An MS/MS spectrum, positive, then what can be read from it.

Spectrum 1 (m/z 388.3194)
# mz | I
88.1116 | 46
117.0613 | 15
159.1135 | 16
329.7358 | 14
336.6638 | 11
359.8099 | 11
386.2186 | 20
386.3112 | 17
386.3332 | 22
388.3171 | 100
Fragments with one fitting formula: 88.1116 C5H14N+. No confident formula. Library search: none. RT = 7.8 min

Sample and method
Species: Mus musculus
MS platform: Bruker impact HD (Q-TOF)
Sample: time: embryonic day 17.5; material: feces
Data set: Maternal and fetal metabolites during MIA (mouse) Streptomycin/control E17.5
